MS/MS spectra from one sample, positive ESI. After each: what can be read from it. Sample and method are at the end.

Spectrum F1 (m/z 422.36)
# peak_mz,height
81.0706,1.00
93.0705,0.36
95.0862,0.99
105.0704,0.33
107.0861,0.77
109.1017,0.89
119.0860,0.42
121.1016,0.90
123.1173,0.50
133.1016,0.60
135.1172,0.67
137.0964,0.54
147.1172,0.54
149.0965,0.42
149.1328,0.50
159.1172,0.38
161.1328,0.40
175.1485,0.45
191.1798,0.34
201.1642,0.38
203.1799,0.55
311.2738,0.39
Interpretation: Fragments with one fitting formula: 161.1328 C12H17+, 159.1172 C12H15+, 149.1328 C11H17+, 149.0965 C10H13O+, 137.0964 C9H13O+, 119.0860 C9H11+, 109.1017 C8H13+, 107.0861 C8H11+, 105.0704 C8H9+, 95.0862 C7H11+, 93.0705 C7H9+, 81.0706 C6H9+. RT 9.2 min.

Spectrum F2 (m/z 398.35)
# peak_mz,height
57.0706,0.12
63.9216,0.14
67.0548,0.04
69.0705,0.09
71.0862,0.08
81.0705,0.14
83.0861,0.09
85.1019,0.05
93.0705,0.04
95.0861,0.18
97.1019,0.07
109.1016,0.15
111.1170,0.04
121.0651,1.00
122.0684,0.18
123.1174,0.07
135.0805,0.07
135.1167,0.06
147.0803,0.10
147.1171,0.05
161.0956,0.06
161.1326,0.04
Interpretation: Tentative composition C28H45O+. What was isolated is the M+1 isotope of that ion. RT 9.2 min.

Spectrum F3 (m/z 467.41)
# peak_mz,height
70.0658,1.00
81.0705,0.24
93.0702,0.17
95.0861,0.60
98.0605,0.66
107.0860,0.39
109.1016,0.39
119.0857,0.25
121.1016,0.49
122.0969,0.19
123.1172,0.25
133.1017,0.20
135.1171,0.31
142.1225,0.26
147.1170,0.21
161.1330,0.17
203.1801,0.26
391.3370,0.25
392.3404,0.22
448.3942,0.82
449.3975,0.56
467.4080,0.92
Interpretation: Fragments with one fitting formula: 161.1330 C12H17+, 122.0969 C8H12N+, 119.0857 C9H11+, 109.1016 C8H13+, 107.0860 C8H11+, 98.0605 C5H8NO+, 95.0861 C7H11+, 93.0702 C7H9+, 81.0705 C6H9+, 70.0658 C4H8N+. Commonly read as 70.0658 (proline immonium), though other structures fit. RT 9.2 min.

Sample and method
Organism or sample type: Euphorbiaceae
Mass spectrometer: Q-Exactive Plus
Study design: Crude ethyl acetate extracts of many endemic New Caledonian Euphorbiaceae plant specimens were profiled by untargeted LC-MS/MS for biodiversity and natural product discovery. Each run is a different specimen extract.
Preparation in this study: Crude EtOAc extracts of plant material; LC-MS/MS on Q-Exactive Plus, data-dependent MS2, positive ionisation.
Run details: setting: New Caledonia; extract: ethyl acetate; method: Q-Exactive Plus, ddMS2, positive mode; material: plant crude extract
Title: New Caledonian Euphorbiaceae part2
